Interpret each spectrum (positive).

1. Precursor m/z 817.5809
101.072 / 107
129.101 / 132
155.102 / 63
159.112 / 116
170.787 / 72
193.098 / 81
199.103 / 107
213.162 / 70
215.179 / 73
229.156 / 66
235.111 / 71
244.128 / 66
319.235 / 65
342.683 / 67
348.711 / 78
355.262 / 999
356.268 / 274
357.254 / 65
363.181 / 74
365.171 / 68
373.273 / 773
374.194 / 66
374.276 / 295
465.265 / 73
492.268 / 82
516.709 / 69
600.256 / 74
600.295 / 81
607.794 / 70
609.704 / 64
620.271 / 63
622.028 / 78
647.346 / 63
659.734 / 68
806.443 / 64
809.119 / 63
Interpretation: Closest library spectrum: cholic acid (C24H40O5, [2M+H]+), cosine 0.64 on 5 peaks; too weak to name it. No confident formula. Retention time: 411 s.

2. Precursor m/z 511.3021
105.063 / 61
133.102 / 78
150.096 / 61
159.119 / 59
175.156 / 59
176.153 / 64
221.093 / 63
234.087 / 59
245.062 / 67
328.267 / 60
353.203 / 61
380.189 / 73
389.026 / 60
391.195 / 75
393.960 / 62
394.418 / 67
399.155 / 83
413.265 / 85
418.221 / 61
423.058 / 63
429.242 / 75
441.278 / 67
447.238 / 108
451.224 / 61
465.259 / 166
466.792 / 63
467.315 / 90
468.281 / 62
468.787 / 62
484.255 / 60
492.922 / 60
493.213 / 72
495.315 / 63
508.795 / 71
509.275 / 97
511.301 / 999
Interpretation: Tentative composition C29H44NaO6+. A better scan would help confirm this. Retention time: 380 s.

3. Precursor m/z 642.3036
130.049 / 100 C5H8NO3+
143.089 / 162 C8H15S+
145.061 / 279 C5H9N2O3+
147.081 / 122 C10H11O+
153.070 / 103
162.020 / 412
179.048 / 895
187.141 / 93
189.033 / 134
189.068 / 94 C7H13N2O2S+
189.126 / 94 C13H17O+
215.040 / 130 C5H11O9+
215.141 / 377 C13H17N3+•
233.057 / 244 C8H13N2O4S+
263.205 / 217 C14H31O2S+
281.187 / 347
291.063 / 94
299.197 / 780 C15H27N2O4+
300.200 / 155
301.206 / 94
308.088 / 414
309.085 / 123 C17H13N2O4+
317.210 / 191 C20H29O3+
382.109 / 95
392.224 / 170
448.283 / 142
477.237 / 174
536.238 / 130
549.260 / 261 C28H41N2O7S+ (loss of C2H7NO3)
554.244 / 999 C30H38N2O6S+•
555.251 / 247
572.260 / 99 C26H42N3O9S+ (loss of C4H6O)
603.021 / 94
624.294 / 247 C30H46N3O9S+ (loss of H2O)
625.304 / 208 C30H47N3O9S+•
639.210 / 94
Interpretation: Ion C30H48N3O10S+, likely [M+H]+ of C30H47N3O10S; structure open. Retention time: 342 s.
Ranked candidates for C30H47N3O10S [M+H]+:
- lipoxin C4, CCCCCC(O)C=CC=CC=CC=CC(SCC(NC(=O)CCC(N)C(=O)O)C(=O)NCC(=O)O)C(O)CCCC(=O)O (23%)
- other (77%)

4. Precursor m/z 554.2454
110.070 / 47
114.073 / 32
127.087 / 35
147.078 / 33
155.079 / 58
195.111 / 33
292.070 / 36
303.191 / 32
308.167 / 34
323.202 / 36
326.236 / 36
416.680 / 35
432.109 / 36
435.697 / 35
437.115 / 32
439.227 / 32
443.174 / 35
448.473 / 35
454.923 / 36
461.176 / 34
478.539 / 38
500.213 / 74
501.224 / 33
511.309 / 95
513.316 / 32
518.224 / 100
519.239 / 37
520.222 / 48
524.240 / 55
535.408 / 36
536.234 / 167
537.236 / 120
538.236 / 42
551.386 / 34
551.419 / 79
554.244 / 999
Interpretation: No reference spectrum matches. Tentative formulas, best first: C27H34FN7O3P+ (62% of fragment height). Top candidate: [M+H]+ of C27H33FN7O3P. Under C27H34FN7O3P+: fragments: 520.222 C26H31N7O3P+, 437.115 C22H19FN4O3P+, 110.070 C5H8N3+. Neutral losses: H2O to 536.234, 2 H2O to 518.224, 3 H2O to 500.213. Retention time: 342 s.

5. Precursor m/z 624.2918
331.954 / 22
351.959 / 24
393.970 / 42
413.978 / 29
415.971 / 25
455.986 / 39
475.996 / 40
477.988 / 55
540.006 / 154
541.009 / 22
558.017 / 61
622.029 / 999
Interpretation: Tentative composition C28H47N3NaO9S+. This ion alone may not settle the call. Some main peaks are unassigned, so the spectrum may be mixed. Retention time: 389 s.

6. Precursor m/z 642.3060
117.070 / 233 C9H9+
162.019 / 204
173.126 / 210
179.049 / 999
199.121 / 256 C13H15N2+
228.111 / 322 C13H14N3O+
233.057 / 388 C11H9N2O4+
269.037 / 204
271.203 / 352 C14H27N2O3+
281.138 / 240 C15H21O5+
291.078 / 230
297.154 / 207 C12H25O8+
301.157 / 210
308.085 / 552 C17H14N3OS+
317.210 / 421 C20H29O3+
318.201 / 250
332.158 / 204
335.208 / 210
342.981 / 243
359.171 / 207
371.884 / 204
399.064 / 292 C16H17NO9S+•
432.902 / 246
454.193 / 210 C21H30N2O9+•
458.197 / 233 C20H32N3O7S+ (loss of C10H16O3)
474.460 / 214
485.245 / 214
535.087 / 325
549.286 / 312
580.148 / 223
588.948 / 207
589.973 / 207
596.298 / 220 C29H46N3O8S+ (loss of CH2O2)
602.779 / 227
603.684 / 227
626.252 / 217
Interpretation: Tentative composition C30H48N3O10S+. Retention time: 324 s.
Ranked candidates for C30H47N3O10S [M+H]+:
- prostaglandin J2-S-(S)-glutathione, CCCCCC(O)C=CC1C(=O)CC(SCC(NC(=O)CCC(N)C(=O)O)C(=O)NCC(=O)O)C1CC=CCCCC(=O)O (23%)
- prostaglandin A2-S-(R)-glutathione, CCCCCC(O)C=CC1C(SCC(NC(=O)CCC(N)C(=O)O)C(=O)NCC(=O)O)CC(=O)C1CC=CCCCC(=O)O (18%)
- lipoxin C4, CCCCCC(O)C=CC=CC=CC=CC(SCC(NC(=O)CCC(N)C(=O)O)C(=O)NCC(=O)O)C(O)CCCC(=O)O (8%)
- other (51%)

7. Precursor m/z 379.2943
107.046 / 200 C2H7N2O3+
109.100 / 200 C8H13+
120.089 / 177
123.119 / 159
131.096 / 167
147.079 / 539
147.115 / 216
151.076 / 431
157.099 / 362
161.094 / 200
163.075 / 517 C10H11O2+
163.112 / 163 C11H15O+
175.075 / 584 C11H11O2+
175.110 / 353
185.093 / 414
185.131 / 196 C14H17+ (loss of C8H22N2O3)
189.090 / 233 C12H13O2+ (loss of C10H26N2O)
189.123 / 253 C8H17N2O3+ (loss of C14H22)
191.107 / 160 C12H15O2+ (loss of C10H24N2O)
194.119 / 219
203.106 / 359 C13H15O2+ (loss of C9H24N2O)
205.115 / 162
206.119 / 218
211.143 / 163 C11H19N2O2+ (loss of C11H20O)
227.180 / 185
245.188 / 481 C17H25O+ (loss of C5H14N2O2)
255.174 / 179
273.186 / 537
290.212 / 384 C18H28NO2+ (loss of C4H11NO)
331.216 / 166
344.258 / 999 C22H34NO2+ (loss of H2O + NH3)
345.257 / 429
361.281 / 926 C22H37N2O2+ (loss of H2O)
362.286 / 590
377.230 / 248
379.291 / 160 precursor
Interpretation: Tentative composition C22H39N2O3+. A better scan would help confirm this. Retention time: 384 s.

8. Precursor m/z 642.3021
116.011 / 127
130.050 / 150 C5H8NO3+
145.059 / 377 C5H9N2O3+
145.108 / 116
177.036 / 120 C10H9OS+
179.047 / 625
181.042 / 142 C8H9N2OS+
189.035 / 260
199.066 / 165 C9H13NO2S+•
203.100 / 137
203.177 / 113
205.058 / 165
215.103 / 134 C9H15N2O4+
233.062 / 372
263.197 / 122 C12H27N2O4+
281.188 / 219
299.197 / 999 C15H27N2O4+
308.092 / 426
317.212 / 412
357.185 / 113
374.219 / 116
392.236 / 193
412.397 / 117
439.065 / 119
440.229 / 140
477.232 / 170
482.872 / 130
490.807 / 120
521.256 / 117 C28H41O7S+ (loss of C2H7N3O3)
554.246 / 627 C30H38N2O6S+•
555.249 / 442
558.262 / 116 C29H40N3O6S+ (loss of CH8O4)
572.268 / 117
621.274 / 133
622.021 / 154
624.290 / 178 C30H46N3O9S+ (loss of H2O)
Interpretation: Ion C30H48N3O10S+, likely [M+H]+ of C30H47N3O10S; structure open. A better scan would help confirm this. Retention time: 343 s.
Ranked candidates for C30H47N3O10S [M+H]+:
- lipoxin C4, CCCCCC(O)C=CC=CC=CC=CC(SCC(NC(=O)CCC(N)C(=O)O)C(=O)NCC(=O)O)C(O)CCCC(=O)O (17%)
- other (83%)

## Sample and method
Organism or sample type: Mus musculus
Mass spectrometer: maXis
Preparation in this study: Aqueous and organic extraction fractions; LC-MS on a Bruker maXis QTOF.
Extract: aqueous
Data set: Mouse dataset
Tags: Mouse
